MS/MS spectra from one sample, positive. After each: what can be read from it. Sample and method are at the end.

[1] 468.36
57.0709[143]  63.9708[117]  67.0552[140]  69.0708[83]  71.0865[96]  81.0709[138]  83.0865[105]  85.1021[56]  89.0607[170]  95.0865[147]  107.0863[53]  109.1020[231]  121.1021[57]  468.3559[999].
Small ions: 109.1020 C8H13+, 107.0863 C8H11+. tR 8.4 min.

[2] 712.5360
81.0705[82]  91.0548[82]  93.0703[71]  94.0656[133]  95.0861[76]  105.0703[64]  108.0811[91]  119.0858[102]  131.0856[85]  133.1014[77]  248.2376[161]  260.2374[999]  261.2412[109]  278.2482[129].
Small ions: 131.0856 C10H11+, 119.0858 C9H11+, 108.0811 C7H10N+, 105.0703 C8H9+, 95.0861 C7H11+, 94.0656 C6H8N+, 93.0703 C7H9+, 91.0548 C7H7+, 81.0705 C6H9+. tR 8.6 min.

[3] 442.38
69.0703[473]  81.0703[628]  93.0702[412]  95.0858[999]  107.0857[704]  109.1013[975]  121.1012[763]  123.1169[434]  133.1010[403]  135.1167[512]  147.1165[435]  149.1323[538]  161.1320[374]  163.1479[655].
Small ions: 163.1479 C12H19+, 161.1320 C12H17+, 149.1323 C11H17+, 109.1013 C8H13+, 107.0857 C8H11+, 95.0858 C7H11+, 93.0702 C7H9+, 81.0703 C6H9+, 69.0703 C5H9+. tR 8.5 min.

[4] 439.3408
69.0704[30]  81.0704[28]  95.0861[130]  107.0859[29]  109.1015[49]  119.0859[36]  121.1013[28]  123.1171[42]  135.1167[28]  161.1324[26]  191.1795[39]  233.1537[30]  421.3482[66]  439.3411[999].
Small ions: 161.1324 C12H17+, 119.0859 C9H11+, 109.1015 C8H13+, 107.0859 C8H11+, 95.0861 C7H11+, 81.0704 C6H9+, 69.0704 C5H9+. tR 8.4 min.

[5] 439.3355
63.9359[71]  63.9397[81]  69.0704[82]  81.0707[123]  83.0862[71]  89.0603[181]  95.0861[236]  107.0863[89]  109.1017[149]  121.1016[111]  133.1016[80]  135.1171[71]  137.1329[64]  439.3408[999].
Small ions: 137.1329 C10H17+, 109.1017 C8H13+, 107.0863 C8H11+, 95.0861 C7H11+, 89.0603 C4H9O2+, 83.0862 C6H11+, 81.0707 C6H9+, 69.0704 C5H9+. Possible markers: 89.0603 (polyethylene glycol unit). tR 8.4 min.

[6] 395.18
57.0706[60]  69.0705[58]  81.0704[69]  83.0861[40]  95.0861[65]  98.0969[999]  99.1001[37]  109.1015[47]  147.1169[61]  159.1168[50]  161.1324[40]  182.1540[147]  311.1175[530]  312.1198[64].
Small ions: 159.1168 C12H15+, 98.0969 C6H12N+, 95.0861 C7H11+, 81.0704 C6H9+, 69.0705 C5H9+, 57.0706 C4H9+. tR 8.4 min.

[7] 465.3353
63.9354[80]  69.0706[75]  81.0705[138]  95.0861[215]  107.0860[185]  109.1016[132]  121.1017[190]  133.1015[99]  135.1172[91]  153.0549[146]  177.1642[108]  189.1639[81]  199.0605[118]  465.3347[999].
Small ions: 153.0549 C8H9O3+, 109.1016 C8H13+, 107.0860 C8H11+, 95.0861 C7H11+, 81.0705 C6H9+, 69.0706 C5H9+. tR 8.3 min.

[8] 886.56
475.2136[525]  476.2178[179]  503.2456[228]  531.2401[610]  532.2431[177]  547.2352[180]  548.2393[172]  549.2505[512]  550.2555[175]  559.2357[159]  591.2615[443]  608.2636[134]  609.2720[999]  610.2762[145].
Ion formula probably C55H73N4O6+. The selected precursor is its M+1 isotope peak. (p = 0.62). tR 8.5 min.

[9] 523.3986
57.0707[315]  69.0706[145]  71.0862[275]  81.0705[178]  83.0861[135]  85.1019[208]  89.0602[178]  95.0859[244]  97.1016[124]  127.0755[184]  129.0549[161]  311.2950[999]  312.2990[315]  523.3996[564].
Small ions: 129.0549 C6H9O3+, 127.0755 C7H11O2+, 97.1016 C7H13+, 95.0859 C7H11+, 89.0602 C4H9O2+, 85.1019 C6H13+, 83.0861 C6H11+, 81.0705 C6H9+, 71.0862 C5H11+, 69.0706 C5H9+. Possible markers: 89.0602 (polyethylene glycol unit). tR 8.5 min.

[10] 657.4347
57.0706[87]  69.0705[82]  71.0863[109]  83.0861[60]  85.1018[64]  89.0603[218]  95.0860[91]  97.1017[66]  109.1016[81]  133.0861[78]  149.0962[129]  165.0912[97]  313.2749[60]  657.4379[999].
Small ions: 149.0962 C10H13O+, 109.1016 C8H13+, 97.1017 C7H13+, 95.0860 C7H11+, 89.0603 C4H9O2+, 85.1018 C6H13+, 83.0861 C6H11+, 71.0863 C5H11+, 69.0705 C5H9+, 57.0706 C4H9+. Possible markers: 89.0603 (polyethylene glycol unit). tR 8.5 min.

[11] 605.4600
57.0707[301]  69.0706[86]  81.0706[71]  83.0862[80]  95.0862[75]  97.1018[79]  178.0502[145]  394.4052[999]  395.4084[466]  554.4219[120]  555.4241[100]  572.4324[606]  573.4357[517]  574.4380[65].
Small ions: 97.1018 C7H13+, 95.0862 C7H11+, 83.0862 C6H11+, 81.0706 C6H9+, 69.0706 C5H9+. tR 8.5 min.

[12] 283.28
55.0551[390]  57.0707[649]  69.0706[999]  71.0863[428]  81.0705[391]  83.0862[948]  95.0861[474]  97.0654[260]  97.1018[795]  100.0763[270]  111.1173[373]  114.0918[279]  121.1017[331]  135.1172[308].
Small ions: 83.0862 C6H11+, 81.0705 C6H9+, 71.0863 C5H11+, 69.0706 C5H9+. tR 8.4 min.

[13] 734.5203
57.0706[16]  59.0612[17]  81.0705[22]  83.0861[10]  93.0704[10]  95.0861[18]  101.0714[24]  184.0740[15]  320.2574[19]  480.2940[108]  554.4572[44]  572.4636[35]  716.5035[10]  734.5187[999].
Small ions: 101.0714 C4H9N2O+, 95.0861 C7H11+, 93.0704 C7H9+, 83.0861 C6H11+, 81.0705 C6H9+, 59.0612 C2H7N2+, 57.0706 C4H9+. tR 8.6 min.

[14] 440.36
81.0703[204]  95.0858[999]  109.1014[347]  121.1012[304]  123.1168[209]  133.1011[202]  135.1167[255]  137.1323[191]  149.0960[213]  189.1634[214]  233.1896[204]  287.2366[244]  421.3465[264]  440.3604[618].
Ion formula probably C30H47O2+. The selected precursor is its M+1 isotope peak. (p = 0.85). tR 8.3 min.

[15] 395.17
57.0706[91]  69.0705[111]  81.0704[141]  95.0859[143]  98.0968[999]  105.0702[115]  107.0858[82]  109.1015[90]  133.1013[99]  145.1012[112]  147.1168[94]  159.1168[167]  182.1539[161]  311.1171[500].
Small ions: 159.1168 C12H15+, 145.1012 C11H13+, 109.1015 C8H13+, 107.0858 C8H11+, 105.0702 C8H9+, 98.0968 C6H12N+, 95.0859 C7H11+, 81.0704 C6H9+, 69.0705 C5H9+, 57.0706 C4H9+. tR 8.3 min.

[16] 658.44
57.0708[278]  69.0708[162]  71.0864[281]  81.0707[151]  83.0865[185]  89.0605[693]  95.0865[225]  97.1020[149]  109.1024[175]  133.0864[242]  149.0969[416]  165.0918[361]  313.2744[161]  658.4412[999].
Small ions: 165.0918 C10H13O2+, 149.0969 C10H13O+, 97.1020 C7H13+, 89.0605 C4H9O2+, 81.0707 C6H9+. Possible markers: 89.0605 (polyethylene glycol unit). tR 8.6 min.

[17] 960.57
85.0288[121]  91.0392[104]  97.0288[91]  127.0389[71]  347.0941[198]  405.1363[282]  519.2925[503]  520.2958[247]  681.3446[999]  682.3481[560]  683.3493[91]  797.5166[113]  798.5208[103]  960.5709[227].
Small ions: 97.0288 C5H5O2+, 91.0392 C3H7O3+, 85.0288 C4H5O2+. tR 8.5 min.

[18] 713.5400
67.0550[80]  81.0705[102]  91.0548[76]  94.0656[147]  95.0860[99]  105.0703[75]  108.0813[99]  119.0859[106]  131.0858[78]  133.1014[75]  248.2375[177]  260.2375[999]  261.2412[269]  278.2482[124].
Tentatively the lipid HexCer 34:3;O3 (C40H73NO9, [M+H]+). The selected precursor is its M+1 isotope peak. (p = 0.65). tR 8.6 min.

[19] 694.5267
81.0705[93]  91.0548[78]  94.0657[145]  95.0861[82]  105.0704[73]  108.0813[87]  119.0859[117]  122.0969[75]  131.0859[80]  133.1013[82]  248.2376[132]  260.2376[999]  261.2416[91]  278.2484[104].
Small ions: 131.0859 C10H11+, 122.0969 C8H12N+, 119.0859 C9H11+, 108.0813 C7H10N+, 105.0704 C8H9+, 95.0861 C7H11+, 94.0657 C6H8N+, 91.0548 C7H7+, 81.0705 C6H9+. tR 8.6 min.

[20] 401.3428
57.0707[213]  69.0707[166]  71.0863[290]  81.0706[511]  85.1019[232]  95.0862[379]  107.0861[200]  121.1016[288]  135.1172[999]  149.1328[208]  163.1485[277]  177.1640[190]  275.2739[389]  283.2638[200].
Small ions: 163.1485 C12H19+, 149.1328 C11H17+, 107.0861 C8H11+, 95.0862 C7H11+, 85.1019 C6H13+, 81.0706 C6H9+, 71.0863 C5H11+, 69.0707 C5H9+. tR 8.5 min.

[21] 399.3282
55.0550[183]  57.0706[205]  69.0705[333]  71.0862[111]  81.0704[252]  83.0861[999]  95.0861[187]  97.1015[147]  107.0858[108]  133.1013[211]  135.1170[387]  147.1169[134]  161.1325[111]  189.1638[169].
Small ions: 161.1325 C12H17+, 107.0858 C8H11+, 97.1015 C7H13+, 95.0861 C7H11+, 83.0861 C6H11+, 81.0704 C6H9+, 71.0862 C5H11+, 69.0705 C5H9+, 57.0706 C4H9+, 55.0550 C4H7+. tR 8.4 min.

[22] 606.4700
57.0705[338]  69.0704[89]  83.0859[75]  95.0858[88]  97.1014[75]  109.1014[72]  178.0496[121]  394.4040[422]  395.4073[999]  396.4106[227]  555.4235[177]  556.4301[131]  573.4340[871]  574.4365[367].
Small ions: 109.1014 C8H13+, 97.1014 C7H13+, 95.0858 C7H11+, 83.0859 C6H11+, 69.0704 C5H9+, 57.0705 C4H9+. tR 8.5 min.

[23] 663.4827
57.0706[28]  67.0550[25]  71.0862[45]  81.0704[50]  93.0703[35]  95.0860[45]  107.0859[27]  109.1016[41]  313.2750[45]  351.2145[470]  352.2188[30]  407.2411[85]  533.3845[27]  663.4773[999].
Small ions: 109.1016 C8H13+, 107.0859 C8H11+, 95.0860 C7H11+, 93.0703 C7H9+, 81.0704 C6H9+, 71.0862 C5H11+, 67.0550 C5H7+, 57.0706 C4H9+. tR 8.5 min.

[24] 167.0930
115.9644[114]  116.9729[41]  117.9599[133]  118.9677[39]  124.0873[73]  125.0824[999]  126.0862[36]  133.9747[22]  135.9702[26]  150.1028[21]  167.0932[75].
Small ions: 125.0824 C5H9N4+, 124.0873 C6H10N3+. tR 8.4 min.

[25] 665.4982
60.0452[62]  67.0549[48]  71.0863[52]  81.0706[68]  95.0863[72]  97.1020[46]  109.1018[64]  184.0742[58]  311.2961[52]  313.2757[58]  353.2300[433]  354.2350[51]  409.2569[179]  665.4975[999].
Small ions: 109.1018 C8H13+, 97.1020 C7H13+, 95.0863 C7H11+, 81.0706 C6H9+, 71.0863 C5H11+, 67.0549 C5H7+, 60.0452 C2H6NO+. tR 8.4 min.

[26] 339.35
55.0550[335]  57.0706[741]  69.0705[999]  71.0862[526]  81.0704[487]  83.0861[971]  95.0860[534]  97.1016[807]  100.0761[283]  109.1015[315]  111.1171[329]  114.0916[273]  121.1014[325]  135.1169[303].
Small ions: 114.0916 C6H12NO+, 111.1171 C8H15+, 109.1015 C8H13+, 100.0761 C5H10NO+, 97.1016 C7H13+, 95.0860 C7H11+, 83.0861 C6H11+, 81.0704 C6H9+, 71.0862 C5H11+, 69.0705 C5H9+, 57.0706 C4H9+, 55.0550 C4H7+. tR 8.4 min.

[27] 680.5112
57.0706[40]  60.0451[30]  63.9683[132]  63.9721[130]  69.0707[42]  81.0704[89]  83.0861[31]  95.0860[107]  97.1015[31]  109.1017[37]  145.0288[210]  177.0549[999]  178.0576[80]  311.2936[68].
Small ions: 95.0860 C7H11+, 81.0704 C6H9+. tR 8.6 min.

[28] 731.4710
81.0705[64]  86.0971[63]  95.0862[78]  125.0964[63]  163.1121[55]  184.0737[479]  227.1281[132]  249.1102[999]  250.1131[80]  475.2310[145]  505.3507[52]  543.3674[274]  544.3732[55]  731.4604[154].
Small ions: 163.1121 C11H15O+, 125.0964 C8H13O+, 95.0862 C7H11+, 86.0971 C5H12N+, 81.0705 C6H9+. tR 8.4 min.

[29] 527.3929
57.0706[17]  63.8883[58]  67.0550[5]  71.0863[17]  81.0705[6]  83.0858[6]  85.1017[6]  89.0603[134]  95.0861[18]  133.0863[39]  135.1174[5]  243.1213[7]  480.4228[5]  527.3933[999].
Small ions: 95.0861 C7H11+, 89.0603 C4H9O2+, 71.0863 C5H11+, 57.0706 C4H9+. Possible markers: 89.0603 (polyethylene glycol unit). tR 8.5 min.

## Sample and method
Source: Euphorbiaceae
MS platform: Q-Exactive Plus
Study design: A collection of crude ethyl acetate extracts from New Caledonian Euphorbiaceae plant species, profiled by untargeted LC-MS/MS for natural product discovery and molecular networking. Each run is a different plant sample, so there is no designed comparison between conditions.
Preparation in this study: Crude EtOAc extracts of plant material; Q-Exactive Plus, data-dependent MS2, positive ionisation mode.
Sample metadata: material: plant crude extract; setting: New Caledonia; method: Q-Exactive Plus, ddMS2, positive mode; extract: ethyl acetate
Data set: New Caledonian Euphorbiaceae part1
